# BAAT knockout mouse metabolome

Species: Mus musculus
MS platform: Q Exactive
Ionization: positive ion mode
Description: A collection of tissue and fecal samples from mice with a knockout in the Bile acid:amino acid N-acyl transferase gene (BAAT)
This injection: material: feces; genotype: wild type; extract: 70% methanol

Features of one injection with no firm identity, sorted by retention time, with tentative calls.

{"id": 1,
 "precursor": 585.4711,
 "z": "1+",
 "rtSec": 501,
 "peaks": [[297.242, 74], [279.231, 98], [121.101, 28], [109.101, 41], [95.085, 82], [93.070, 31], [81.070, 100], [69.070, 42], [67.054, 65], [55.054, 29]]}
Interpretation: Ion formula probably C34H65O7+.
Annotated peaks: m/z 55.054 C4H7+; m/z 67.054 C5H7+; m/z 69.070 C5H9+; m/z 81.070 C6H9+; m/z 93.070 C7H9+; m/z 95.085 C7H11+; m/z 109.101 C8H13+; m/z 121.101 C9H13+; m/z 279.231 C18H31O2+; m/z 297.242 C18H33O3+

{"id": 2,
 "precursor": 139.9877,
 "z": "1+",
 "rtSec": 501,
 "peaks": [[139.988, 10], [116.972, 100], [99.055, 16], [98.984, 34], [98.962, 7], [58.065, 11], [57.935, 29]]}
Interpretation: Reads as inorganic or metal-containing ion. A better scan would help confirm this.

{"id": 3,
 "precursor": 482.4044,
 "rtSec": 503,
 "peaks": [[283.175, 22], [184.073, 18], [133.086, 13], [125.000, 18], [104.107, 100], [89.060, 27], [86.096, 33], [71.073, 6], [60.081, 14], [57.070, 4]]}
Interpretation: Ion formula probably C25H56NO7+.
Annotated peaks: m/z 57.070 C4H9+; m/z 283.175 C12H27O7+ (C13H29N lost)

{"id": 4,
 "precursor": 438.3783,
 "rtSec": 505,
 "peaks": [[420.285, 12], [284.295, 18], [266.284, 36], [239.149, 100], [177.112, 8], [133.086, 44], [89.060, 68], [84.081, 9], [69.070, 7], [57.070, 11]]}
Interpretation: C23H52NO6+; most likely C23H48O6 as [M+NH4]+. No structure assigned. Class: Organooxygen compounds.
Structure candidates for C23H48O6 [M+NH4]+, most likely first: 12% CCCCCCCCCCCC(C)OCCOCCOCCOCCOCCO (in silico); 11% 2-[2-[2-[2-(2-tridecoxyethoxy)ethoxy]ethoxy]ethoxy]ethanol, CCCCCCCCCCCCCOCCOCCOCCOCCOCCO; 77% other
Annotated peaks: m/z 57.070 C4H9+; m/z 69.070 C5H9+; m/z 239.149 C10H23O6+ (C13H29N lost)

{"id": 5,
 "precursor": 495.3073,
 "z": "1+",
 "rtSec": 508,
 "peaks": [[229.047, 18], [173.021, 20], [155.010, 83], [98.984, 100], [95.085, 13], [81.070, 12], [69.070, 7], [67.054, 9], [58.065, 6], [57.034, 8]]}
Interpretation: C24H48O8P+; most likely C24H47O8P as [M+H]+. No structure assigned. Class: Glycerophospholipids.
Annotated peaks: m/z 57.034 C3H5O+; m/z 67.054 C5H7+; m/z 69.070 C5H9+; m/z 81.070 C6H9+; m/z 95.085 C7H11+; m/z 98.984 H4O4P+; m/z 155.010 C3H8O5P+; m/z 173.021 C3H10O6P+; m/z 229.047 C6H14O7P+

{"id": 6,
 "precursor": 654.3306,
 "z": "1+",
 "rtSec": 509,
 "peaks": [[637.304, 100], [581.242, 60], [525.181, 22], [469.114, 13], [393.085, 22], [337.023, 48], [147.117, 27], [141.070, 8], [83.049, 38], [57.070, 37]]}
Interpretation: Tentatively CC(C)(C)c1ccc(OP2(=O)OCC3(CO2)COP(=O)(Oc2ccc(C(C)(C)C)cc2C(C)(C)C)OC3)c(C(C)(C)C)c1 (C33H50O8P2, [M+NH4]+).
Structure candidates for C33H50O8P2 [M+NH4]+, most likely first: 51% CC(C)(C)c1ccc(OP2(=O)OCC3(CO2)COP(=O)(Oc2ccc(C(C)(C)C)cc2C(C)(C)C)OC3)c(C(C)(C)C)c1; 49% other
Annotated peaks: m/z 57.070 C4H9+; m/z 83.049 C5H7O+; m/z 141.070 C11H9+; m/z 147.117 C11H15+; m/z 337.023 C11H15O8P2+; m/z 393.085 C15H23O8P2+; m/z 525.181 C25H35O8P2+ (C8H19N lost); m/z 581.242 C29H43O8P2+ (C4H11N lost); m/z 637.304 C33H51O8P2+ (NH3 lost)

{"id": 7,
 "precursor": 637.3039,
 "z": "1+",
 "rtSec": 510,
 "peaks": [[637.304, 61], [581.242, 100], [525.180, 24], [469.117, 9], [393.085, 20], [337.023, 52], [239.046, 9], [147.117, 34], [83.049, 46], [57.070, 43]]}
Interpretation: Ion formula probably C33H51O8P2+.
Structure candidates for C33H50O8P2 [M+H]+, most likely first: 49% CC(C)(C)c1ccc(OP2(=O)OCC3(CO2)COP(=O)(Oc2ccc(C(C)(C)C)cc2C(C)(C)C)OC3)c(C(C)(C)C)c1; 51% other
Annotated peaks: m/z 57.070 C4H9+; m/z 83.049 C5H7O+; m/z 147.117 C11H15+; m/z 239.046 C11H12O4P+; m/z 337.023 C11H15O8P2+; m/z 393.085 C15H23O8P2+; m/z 469.117 C21H27O8P2+ (C12H24 lost); m/z 525.180 C25H35O8P2+ (C8H16 lost); m/z 581.242 C29H43O8P2+ (C4H8 lost); m/z 637.304 C33H51O8P2+ precursor

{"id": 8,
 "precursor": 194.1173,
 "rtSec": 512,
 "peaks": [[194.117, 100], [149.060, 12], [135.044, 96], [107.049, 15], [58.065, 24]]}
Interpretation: Tentatively (4-carboxyphenyl)methyl-trimethylazanium, C[N+](C)(C)Cc1ccc(C(=O)O)cc1 (C11H16NO2, [M]+).
Structure candidates for C11H16NO2 [M]+, most likely first: 56% (4-carboxyphenyl)methyl-trimethylazanium, C[N+](C)(C)Cc1ccc(C(=O)O)cc1; 6% (3-carboxyphenyl)methyl-trimethylazanium, C[N+](C)(C)Cc1cccc(C(=O)O)c1; 38% other
Annotated peaks: m/z 58.065 C3H8N+ (C8H8O2 lost); m/z 107.049 C7H7O+ (C4H9NO lost); m/z 135.044 C8H7O2+ (C3H9N lost); m/z 149.060 C9H9O2+ (C2H7N lost); m/z 194.117 C11H16NO2+ precursor

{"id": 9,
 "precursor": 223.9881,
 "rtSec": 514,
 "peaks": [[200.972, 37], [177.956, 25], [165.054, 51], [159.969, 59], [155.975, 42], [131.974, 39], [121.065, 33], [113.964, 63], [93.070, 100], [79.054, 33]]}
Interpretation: Reads as inorganic or metal-containing ion.

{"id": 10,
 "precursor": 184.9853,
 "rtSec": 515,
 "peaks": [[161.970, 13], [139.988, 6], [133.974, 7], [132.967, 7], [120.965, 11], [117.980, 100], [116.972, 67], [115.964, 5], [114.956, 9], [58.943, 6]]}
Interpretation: Reads as inorganic or metal-containing ion.

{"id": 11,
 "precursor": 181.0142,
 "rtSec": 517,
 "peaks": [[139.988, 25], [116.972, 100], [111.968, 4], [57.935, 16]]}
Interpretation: Reads as inorganic or metal-containing ion.

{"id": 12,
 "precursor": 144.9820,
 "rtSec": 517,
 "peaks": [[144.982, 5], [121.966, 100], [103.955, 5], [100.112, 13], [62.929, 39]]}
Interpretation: Reads as inorganic or metal-containing ion.

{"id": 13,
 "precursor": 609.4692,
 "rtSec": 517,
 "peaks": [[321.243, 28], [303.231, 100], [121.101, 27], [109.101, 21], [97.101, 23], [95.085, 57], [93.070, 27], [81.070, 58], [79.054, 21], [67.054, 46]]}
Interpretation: Ion formula probably C34H66NaO7+. This ion alone may not settle the call.
Annotated peaks: m/z 67.054 C5H7+; m/z 79.054 C6H7+; m/z 81.070 C6H9+; m/z 93.070 C7H9+; m/z 95.085 C7H11+; m/z 97.101 C7H13+; m/z 109.101 C8H13+; m/z 121.101 C9H13+; m/z 303.231 C20H31O2+; m/z 321.243 C20H33O3+

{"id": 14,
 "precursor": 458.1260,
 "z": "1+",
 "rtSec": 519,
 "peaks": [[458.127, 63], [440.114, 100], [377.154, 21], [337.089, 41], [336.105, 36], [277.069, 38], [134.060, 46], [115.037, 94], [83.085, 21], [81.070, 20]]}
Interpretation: Ion formula probably C17H25NNaO12+. This ion alone may not settle the call.
Annotated peaks: m/z 81.070 C6H9+; m/z 83.085 C6H11+; m/z 115.037 C3H8NaO3+; m/z 134.060 C8H8NO+; m/z 336.105 C14H19NNaO7+ (C3H6O5 lost); m/z 337.089 C14H18NaO8+ (C3H7NO4 lost); m/z 440.114 C17H23NNaO11+ (H2O lost); m/z 458.127 C17H25NNaO12+ precursor

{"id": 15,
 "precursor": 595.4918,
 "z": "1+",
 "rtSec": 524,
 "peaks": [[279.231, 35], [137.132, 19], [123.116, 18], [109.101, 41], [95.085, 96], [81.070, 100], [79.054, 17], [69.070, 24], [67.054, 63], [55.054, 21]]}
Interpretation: Ion formula probably C36H67O6+.
Annotated peaks: m/z 55.054 C4H7+; m/z 67.054 C5H7+; m/z 69.070 C5H9+; m/z 79.054 C6H7+; m/z 81.070 C6H9+; m/z 95.085 C7H11+; m/z 109.101 C8H13+; m/z 123.116 C9H15+; m/z 137.132 C10H17+; m/z 279.231 C18H31O2+

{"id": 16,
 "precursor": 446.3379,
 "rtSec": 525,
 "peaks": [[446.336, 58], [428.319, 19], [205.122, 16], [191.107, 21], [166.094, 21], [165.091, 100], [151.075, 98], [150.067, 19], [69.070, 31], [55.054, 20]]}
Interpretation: Formula candidates: C26H44N3O3+ (score 0.59, explains 90%); C24H49NO4P+ (score 0.18, explains 90%). Top candidate: [M+H]+ of C26H43N3O3. Under C26H44N3O3+: main product ions: 205.122 C13H17O2+, 191.107 C12H15O2+, 165.091 C10H13O2+, 151.075 C9H11O2+, 69.070 C5H9+, 55.054 C4H7+.

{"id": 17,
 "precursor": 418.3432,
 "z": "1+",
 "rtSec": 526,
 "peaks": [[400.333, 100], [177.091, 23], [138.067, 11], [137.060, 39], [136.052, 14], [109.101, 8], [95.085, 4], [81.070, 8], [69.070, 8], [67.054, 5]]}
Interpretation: Mass differences fit H2O to 400.333. Formula candidates: C25H44N3O2+ (score 0.65, explains 88%). Top candidate: [M+H]+ of C25H43N3O2. Under C25H44N3O2+: fragments: 400.333 C25H42N3O+, 177.091 C11H13O2+, 137.060 C8H9O2+, 109.101 C8H13+, 95.085 C7H11+, 81.070 C6H9+, 69.070 C5H9+, 67.054 C5H7+.

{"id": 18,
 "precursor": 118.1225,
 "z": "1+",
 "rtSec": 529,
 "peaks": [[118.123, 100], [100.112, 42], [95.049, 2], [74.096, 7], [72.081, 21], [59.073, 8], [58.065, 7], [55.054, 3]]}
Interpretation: Likely N,N-Diethylethanolamine, CCN(CC)CCO (C6H15NO, [M+H]+). Class: Organonitrogen compounds.
Structure candidates for C6H15NO [M+H]+, most likely first: 88% N,N-Diethylethanolamine, CCN(CC)CCO; 12% other
Annotated peaks: m/z 55.054 C4H7+ (C2H9NO lost); m/z 58.065 C3H8N+ (C3H8O lost); m/z 72.081 C4H10N+ (C2H6O lost); m/z 74.096 C4H12N+ (C2H4O lost); m/z 100.112 C6H14N+ (H2O lost); m/z 118.123 C6H16NO+ precursor

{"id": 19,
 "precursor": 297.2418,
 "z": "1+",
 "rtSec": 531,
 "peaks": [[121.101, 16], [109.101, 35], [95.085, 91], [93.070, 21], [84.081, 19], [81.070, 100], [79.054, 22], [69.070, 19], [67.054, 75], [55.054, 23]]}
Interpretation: Fragments with one fitting formula: 121.101 C9H13+, 109.101 C8H13+, 95.085 C7H11+, 93.070 C7H9+, 84.081 C5H10N+, 81.070 C6H9+, 79.054 C6H7+, 69.070 C5H9+, 67.054 C5H7+, 55.054 C4H7+. Commonly read as 84.081 (lysine or pipecolate immonium), though other structures fit.

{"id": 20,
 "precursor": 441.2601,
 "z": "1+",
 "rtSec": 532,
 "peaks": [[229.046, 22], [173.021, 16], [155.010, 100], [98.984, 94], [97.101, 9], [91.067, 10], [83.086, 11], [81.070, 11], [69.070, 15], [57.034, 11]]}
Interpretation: A weak lead: LPG O-14:1, C20H41O8P, [M+H]+.
Annotated peaks: m/z 57.034 C3H5O+; m/z 69.070 C5H9+; m/z 81.070 C6H9+; m/z 83.086 C6H11+; m/z 97.101 C7H13+; m/z 98.984 H4O4P+; m/z 155.010 C3H8O5P+; m/z 173.021 C3H10O6P+; m/z 229.046 C6H14O7P+

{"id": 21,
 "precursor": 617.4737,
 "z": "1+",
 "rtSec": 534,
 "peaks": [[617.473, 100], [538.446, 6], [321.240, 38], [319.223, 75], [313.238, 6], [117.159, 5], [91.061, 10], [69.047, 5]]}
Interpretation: Ion formula probably C36H66NaO6+.
Annotated peaks: m/z 313.238 C18H33O4+; m/z 319.223 C18H32NaO3+; m/z 321.240 C18H34NaO3+; m/z 617.473 C36H66NaO6+ precursor

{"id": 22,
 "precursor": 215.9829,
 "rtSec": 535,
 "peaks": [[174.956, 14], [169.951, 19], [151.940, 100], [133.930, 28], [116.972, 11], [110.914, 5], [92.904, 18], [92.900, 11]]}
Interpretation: Reads as inorganic or metal-containing ion.

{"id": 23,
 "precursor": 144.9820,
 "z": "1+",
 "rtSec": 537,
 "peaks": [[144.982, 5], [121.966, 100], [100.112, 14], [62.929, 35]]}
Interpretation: Reads as inorganic or metal-containing ion.

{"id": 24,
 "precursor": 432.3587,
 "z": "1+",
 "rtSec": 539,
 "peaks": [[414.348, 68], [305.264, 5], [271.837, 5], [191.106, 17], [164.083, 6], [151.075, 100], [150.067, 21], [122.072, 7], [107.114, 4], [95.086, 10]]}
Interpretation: Mass differences fit H2O to 414.348. Fragments with one fitting formula: 95.086 C7H11+. Formula candidates: C26H46N3O2+ (score 0.19, explains 81%); C24H51NO3P+ (score 0.19, explains 81%).

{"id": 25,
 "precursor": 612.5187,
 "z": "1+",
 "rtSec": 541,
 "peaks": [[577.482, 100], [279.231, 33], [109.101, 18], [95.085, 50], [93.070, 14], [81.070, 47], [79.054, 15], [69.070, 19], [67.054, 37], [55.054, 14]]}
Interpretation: Ion formula probably C36H70NO6+.
Annotated peaks: m/z 55.054 C4H7+; m/z 67.054 C5H7+; m/z 69.070 C5H9+; m/z 79.054 C6H7+; m/z 81.070 C6H9+; m/z 93.070 C7H9+; m/z 95.085 C7H11+; m/z 109.101 C8H13+; m/z 279.231 C18H31O2+; m/z 577.482 C36H65O5+ (H2O + NH3 lost)

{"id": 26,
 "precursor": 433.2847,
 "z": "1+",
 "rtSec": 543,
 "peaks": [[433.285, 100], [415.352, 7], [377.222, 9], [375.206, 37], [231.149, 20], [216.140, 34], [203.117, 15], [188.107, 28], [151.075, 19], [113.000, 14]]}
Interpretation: Likely CCOc1ccc2c(c1)C(C)=CC(C)(C)N2c1cc(OCC)cc2c1NC(C)(C)C=C2C (C28H36N2O2, [M+H]+). Class: Quinolines and derivatives.
Structure candidates for C28H36N2O2 [M+H]+, most likely first: 75% CCOc1ccc2c(c1)C(C)=CC(C)(C)N2c1cc(OCC)cc2c1NC(C)(C)C=C2C; 25% other
Annotated peaks: m/z 151.075 C9H11O2+; m/z 188.107 C12H14NO+; m/z 203.117 C12H15N2O+; m/z 231.149 C14H19N2O+; m/z 375.206 C24H27N2O2+ (C4H10 lost); m/z 377.222 C24H29N2O2+ (C4H8 lost); m/z 433.285 C28H37N2O2+ precursor

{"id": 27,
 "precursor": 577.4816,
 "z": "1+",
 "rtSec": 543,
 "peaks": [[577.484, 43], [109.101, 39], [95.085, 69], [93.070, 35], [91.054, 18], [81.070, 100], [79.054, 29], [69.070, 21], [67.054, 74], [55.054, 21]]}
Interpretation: The ion is C36H65O5+. A better scan would help confirm this.
Annotated peaks: m/z 55.054 C4H7+; m/z 67.054 C5H7+; m/z 69.070 C5H9+; m/z 79.054 C6H7+; m/z 81.070 C6H9+; m/z 91.054 C7H7+; m/z 93.070 C7H9+; m/z 95.085 C7H11+; m/z 109.101 C8H13+; m/z 577.484 C36H65O5+ precursor

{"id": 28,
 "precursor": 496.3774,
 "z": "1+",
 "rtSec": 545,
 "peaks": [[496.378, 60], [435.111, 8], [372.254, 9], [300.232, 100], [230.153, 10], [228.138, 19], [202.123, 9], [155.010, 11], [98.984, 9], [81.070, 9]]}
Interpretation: Ion formula probably C32H50NO3+. A better scan would help confirm this.
Annotated peaks: m/z 81.070 C6H9+; m/z 202.123 C13H16NO+; m/z 228.138 C15H18NO+; m/z 230.153 C15H20NO+; m/z 300.232 C20H30NO+ (C12H20O2 lost); m/z 372.254 C23H34NO3+ (C9H16 lost); m/z 496.378 C32H50NO3+ precursor

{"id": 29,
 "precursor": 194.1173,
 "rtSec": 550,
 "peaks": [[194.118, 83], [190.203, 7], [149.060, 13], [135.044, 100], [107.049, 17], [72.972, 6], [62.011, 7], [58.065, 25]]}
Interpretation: Tentatively (4-carboxyphenyl)methyl-trimethylazanium, C[N+](C)(C)Cc1ccc(C(=O)O)cc1 (C11H16NO2, [M]+).
Structure candidates for C11H16NO2 [M]+, most likely first: 56% (4-carboxyphenyl)methyl-trimethylazanium, C[N+](C)(C)Cc1ccc(C(=O)O)cc1; 6% (3-carboxyphenyl)methyl-trimethylazanium, C[N+](C)(C)Cc1cccc(C(=O)O)c1; 38% other
Annotated peaks: m/z 58.065 C3H8N+ (C8H8O2 lost); m/z 107.049 C7H7O+ (C4H9NO lost); m/z 135.044 C8H7O2+ (C3H9N lost); m/z 149.060 C9H9O2+ (C2H7N lost); m/z 194.118 C11H16NO2+ precursor

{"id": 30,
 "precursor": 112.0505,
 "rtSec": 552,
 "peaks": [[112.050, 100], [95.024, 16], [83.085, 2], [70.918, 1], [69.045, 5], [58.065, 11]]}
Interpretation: Likely Cytosine, N=c1ccnc(O)[nH]1 (C4H5N3O, [M+H]+). Class: Diazines.
Structure candidates for C4H5N3O [M+H]+, most likely first: 77% Cytosine, N=c1ccnc(O)[nH]1; 23% other
Annotated peaks: m/z 69.045 C3H5N2+ (HNCO lost); m/z 95.024 C4H3N2O+ (NH3 lost); m/z 112.050 C4H6N3O+ precursor

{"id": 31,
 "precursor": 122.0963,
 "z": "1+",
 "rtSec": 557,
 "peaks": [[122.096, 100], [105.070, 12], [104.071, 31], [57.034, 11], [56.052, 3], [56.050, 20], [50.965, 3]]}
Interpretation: The ion is C8H12N+.

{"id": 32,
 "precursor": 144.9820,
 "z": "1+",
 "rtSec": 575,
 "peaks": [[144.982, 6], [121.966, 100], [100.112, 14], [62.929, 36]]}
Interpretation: Reads as inorganic or metal-containing ion.

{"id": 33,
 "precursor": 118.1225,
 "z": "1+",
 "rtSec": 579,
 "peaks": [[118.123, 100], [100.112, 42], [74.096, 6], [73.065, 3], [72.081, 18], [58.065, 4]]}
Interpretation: Likely N,N-Diethylethanolamine, CCN(CC)CCO (C6H15NO, [M+H]+). Class: Organonitrogen compounds.
Structure candidates for C6H15NO [M+H]+, most likely first: 89% N,N-Diethylethanolamine, CCN(CC)CCO; 11% other
Annotated peaks: m/z 58.065 C3H8N+ (C3H8O lost); m/z 72.081 C4H10N+ (C2H6O lost); m/z 73.065 C4H9O+ (C2H7N lost); m/z 74.096 C4H12N+ (C2H4O lost); m/z 100.112 C6H14N+ (H2O lost); m/z 118.123 C6H16NO+ precursor
